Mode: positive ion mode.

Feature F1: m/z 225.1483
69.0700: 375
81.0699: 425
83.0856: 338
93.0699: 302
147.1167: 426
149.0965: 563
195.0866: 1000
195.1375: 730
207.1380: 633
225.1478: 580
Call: C13H21O3+; most likely C13H20O3 as [M+H]+. No structure assigned.
Peak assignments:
- 69.0700 C5H9+ loss of C8H12O3
- 81.0699 C6H9+ loss of C7H12O3
- 83.0856 C6H11+ loss of C7H10O3
- 93.0699 C7H9+ loss of C6H12O3
- 147.1167 C11H15+ loss of C2H6O3
- 149.0965 C10H13O+ loss of C3H8O2
- 195.1375 C12H19O2+ loss of CH2O
- 207.1380 C13H19O2+ loss of H2O
- 225.1478 precursor
Chance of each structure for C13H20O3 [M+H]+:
- 0.06 2-[(1R,2R)-2-[(Z)-hex-2-enyl]-3-oxocyclopentyl]acetic acid, CCCC=CCC1C(=O)CCC1CC(=O)O
- 0.06 Methyl jasmonate, CCC=CCC1C(=O)CCC1CC(=O)OC
- 0.03 3-ethyl-2-[(2R)-5-oxohexan-2-yl]-2,3-dihydropyran-6-one, CCC1C=CC(=O)OC1C(C)CCC(C)=O
- 0.85 not listed

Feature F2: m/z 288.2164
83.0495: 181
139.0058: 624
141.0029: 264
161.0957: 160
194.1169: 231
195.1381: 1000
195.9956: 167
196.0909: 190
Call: Tentative composition C15H30NO4+. Some main peaks are unassigned, so the spectrum may be mixed.

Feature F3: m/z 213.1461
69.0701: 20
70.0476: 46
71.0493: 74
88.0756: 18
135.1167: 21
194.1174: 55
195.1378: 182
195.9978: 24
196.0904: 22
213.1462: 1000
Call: Not annotated.

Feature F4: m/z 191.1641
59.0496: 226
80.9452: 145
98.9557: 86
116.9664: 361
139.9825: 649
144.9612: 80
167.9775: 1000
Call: Likely inorganic or metal-containing ion.

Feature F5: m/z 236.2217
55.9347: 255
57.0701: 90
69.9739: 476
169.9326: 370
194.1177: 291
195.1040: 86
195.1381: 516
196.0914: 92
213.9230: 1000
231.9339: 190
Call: Unknown.

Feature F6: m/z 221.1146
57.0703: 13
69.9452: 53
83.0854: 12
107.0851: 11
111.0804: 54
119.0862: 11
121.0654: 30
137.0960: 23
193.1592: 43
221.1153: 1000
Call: By mass alone: 137.0960 C9H13O+, 111.0804 C7H11O+, 107.0851 C8H11+, 83.0854 C6H11+, 57.0703 C4H9+.

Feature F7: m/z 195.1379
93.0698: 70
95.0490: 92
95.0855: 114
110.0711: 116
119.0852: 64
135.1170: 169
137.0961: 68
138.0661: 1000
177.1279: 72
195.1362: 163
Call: Composition C12H19O2+; not identified further.

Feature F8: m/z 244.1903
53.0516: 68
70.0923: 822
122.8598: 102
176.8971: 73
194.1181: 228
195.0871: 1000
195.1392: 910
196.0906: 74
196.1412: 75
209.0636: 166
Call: Tentative composition C13H26NO3+. Some main peaks are unassigned, so the spectrum may be mixed.

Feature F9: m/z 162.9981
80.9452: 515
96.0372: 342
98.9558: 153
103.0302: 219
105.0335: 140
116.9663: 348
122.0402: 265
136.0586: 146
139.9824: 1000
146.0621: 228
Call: No annotation.

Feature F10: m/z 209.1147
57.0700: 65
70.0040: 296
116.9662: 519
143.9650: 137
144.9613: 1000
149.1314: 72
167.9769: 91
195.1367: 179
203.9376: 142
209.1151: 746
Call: By mass alone: 57.0700 C4H9+.

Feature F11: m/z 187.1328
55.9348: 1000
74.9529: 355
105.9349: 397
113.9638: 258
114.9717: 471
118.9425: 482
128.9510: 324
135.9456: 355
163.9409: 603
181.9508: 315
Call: Likely inorganic or metal-containing ion.

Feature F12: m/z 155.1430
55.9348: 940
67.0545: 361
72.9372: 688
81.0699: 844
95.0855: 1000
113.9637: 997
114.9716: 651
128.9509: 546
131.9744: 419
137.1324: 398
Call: C10H19O+; most likely C10H18O as [M+H]+. No structure assigned. Some main peaks are unassigned, so the spectrum may be mixed.

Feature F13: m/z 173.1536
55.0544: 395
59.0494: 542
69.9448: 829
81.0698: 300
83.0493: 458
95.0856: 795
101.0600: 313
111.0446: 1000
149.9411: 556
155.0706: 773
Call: C10H21O2+; most likely C10H20O2 as [M+H]+. No structure assigned.

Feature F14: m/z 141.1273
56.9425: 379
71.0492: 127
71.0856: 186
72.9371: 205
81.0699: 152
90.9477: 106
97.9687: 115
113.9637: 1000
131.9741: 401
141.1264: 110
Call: C9H17O+; most likely C9H16O as [M+H]+. No structure assigned. Some main peaks are unassigned, so the spectrum may be mixed.

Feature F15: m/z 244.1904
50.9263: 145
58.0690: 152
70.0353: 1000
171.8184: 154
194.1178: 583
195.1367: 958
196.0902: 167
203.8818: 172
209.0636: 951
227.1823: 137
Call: Tentative composition C13H26NO3+. Some main peaks are unassigned, so the spectrum may be mixed.

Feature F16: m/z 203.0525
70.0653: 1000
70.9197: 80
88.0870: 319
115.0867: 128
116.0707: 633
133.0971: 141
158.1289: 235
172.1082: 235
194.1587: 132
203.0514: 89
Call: Not annotated.

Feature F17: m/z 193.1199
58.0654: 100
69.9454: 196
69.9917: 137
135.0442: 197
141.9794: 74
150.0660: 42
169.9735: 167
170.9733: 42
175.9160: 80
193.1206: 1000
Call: By mass alone: 58.0654 C3H8N+.

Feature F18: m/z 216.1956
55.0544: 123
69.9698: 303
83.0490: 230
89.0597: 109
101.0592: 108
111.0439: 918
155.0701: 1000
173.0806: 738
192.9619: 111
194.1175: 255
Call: C12H26NO2+; most likely C12H22O2 as [M+NH4]+. No structure assigned. Some main peaks are unassigned, so the spectrum may be mixed.

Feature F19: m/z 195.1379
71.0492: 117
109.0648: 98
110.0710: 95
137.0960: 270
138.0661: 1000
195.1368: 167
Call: Composition C12H19O2+; not identified further.

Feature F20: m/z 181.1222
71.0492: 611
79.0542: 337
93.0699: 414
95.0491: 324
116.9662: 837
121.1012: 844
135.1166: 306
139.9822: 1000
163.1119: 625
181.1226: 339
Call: Composition C11H17O2+; not identified further.
Peak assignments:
- 71.0492 C4H7O+ loss of C7H10O
- 79.0542 C6H7+ loss of C5H10O2
- 93.0699 C7H9+ loss of C4H8O2
- 95.0491 C6H7O+ loss of C5H10O
- 121.1012 C9H13+ loss of C2H4O2
- 135.1166 C10H15+ loss of CH2O2
- 163.1119 C11H15O+ loss of H2O
- 181.1226 precursor

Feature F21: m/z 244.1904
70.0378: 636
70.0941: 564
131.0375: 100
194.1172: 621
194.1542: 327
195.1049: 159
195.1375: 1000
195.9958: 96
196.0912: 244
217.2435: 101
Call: Composition C13H26NO3+; not identified further. Some main peaks are unassigned, so the spectrum may be mixed.

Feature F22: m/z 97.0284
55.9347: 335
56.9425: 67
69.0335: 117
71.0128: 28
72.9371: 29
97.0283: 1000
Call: Tentative composition C5H5O2+.

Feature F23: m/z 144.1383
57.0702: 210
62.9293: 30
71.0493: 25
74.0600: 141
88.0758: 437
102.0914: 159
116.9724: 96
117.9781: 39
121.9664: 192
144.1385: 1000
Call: C8H18NO+; most likely C8H17NO as [M+H]+. No structure assigned.
Peak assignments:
- 57.0702 C4H9+ loss of C4H9NO
- 71.0493 C4H7O+ loss of C4H11N
- 74.0600 C3H8NO+ loss of C5H10
- 88.0758 C4H10NO+ loss of C4H8
- 102.0914 C5H12NO+ loss of C3H6
- 144.1385 precursor

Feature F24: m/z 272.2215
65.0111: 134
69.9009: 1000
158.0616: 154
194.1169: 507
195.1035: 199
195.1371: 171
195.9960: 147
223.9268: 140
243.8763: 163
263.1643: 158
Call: Tentative composition C15H30NO3+. Some main peaks are unassigned, so the spectrum may be mixed.

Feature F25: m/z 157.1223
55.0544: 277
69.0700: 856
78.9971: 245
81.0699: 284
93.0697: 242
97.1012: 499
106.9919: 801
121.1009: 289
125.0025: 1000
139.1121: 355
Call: C9H17O2+; most likely C9H16O2 as [M+H]+. No structure assigned.
Peak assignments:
- 55.0544 C4H7+ loss of C5H10O2
- 69.0700 C5H9+ loss of C4H8O2
- 81.0699 C6H9+ loss of C3H8O2
- 93.0697 C7H9+ loss of C2H8O2
- 97.1012 C7H13+ loss of C2H4O2
- 121.1009 C9H13+ loss of 2 H2O
- 139.1121 C9H15O+ loss of H2O

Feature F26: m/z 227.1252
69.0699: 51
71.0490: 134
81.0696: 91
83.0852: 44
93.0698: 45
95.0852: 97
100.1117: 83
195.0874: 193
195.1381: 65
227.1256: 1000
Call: By mass alone: 83.0852 C6H11+, 71.0490 C4H7O+, 69.0699 C5H9+.

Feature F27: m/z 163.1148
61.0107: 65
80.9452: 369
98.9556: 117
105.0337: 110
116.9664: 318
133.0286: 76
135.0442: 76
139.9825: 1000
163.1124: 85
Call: Tentative composition C8H19OS+. This spectrum alone may not be enough to confirm it. Some main peaks are unassigned, so the spectrum may be mixed.

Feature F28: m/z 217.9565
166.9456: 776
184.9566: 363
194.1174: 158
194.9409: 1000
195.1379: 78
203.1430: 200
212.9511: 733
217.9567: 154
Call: Likely inorganic or metal-containing ion.

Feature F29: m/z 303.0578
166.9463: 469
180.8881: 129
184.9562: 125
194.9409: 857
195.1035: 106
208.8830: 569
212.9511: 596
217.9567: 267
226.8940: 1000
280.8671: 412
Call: Likely inorganic or metal-containing ion.

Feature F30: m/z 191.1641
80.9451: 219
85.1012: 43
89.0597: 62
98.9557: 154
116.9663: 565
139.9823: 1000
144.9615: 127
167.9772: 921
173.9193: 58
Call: Likely inorganic or metal-containing ion.

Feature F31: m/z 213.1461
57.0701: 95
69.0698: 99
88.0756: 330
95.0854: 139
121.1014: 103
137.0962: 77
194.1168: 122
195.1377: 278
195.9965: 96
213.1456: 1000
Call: By mass alone: 137.0962 C9H13O+, 57.0701 C4H9+.

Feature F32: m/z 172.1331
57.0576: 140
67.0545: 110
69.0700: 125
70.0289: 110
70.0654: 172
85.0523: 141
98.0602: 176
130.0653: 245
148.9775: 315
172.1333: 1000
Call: Tentative composition C9H18NO2+.
Peak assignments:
- 67.0545 C5H7+ loss of C4H11NO2
- 69.0700 C5H9+ loss of C4H9NO2
- 70.0289 C3H4NO+ loss of C6H14O
- 70.0654 C4H8N+ loss of C5H10O2
- 98.0602 C5H8NO+ loss of C4H10O
- 172.1333 precursor

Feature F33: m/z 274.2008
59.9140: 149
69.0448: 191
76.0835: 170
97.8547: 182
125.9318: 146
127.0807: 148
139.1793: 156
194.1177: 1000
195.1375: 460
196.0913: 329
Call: Tentative composition C14H28NO4+. Some main peaks are unassigned, so the spectrum may be mixed.

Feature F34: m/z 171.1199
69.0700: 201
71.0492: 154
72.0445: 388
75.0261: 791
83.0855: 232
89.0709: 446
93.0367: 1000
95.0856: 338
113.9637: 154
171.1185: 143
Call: Composition C10H19S+; not identified further. Some main peaks are unassigned, so the spectrum may be mixed.
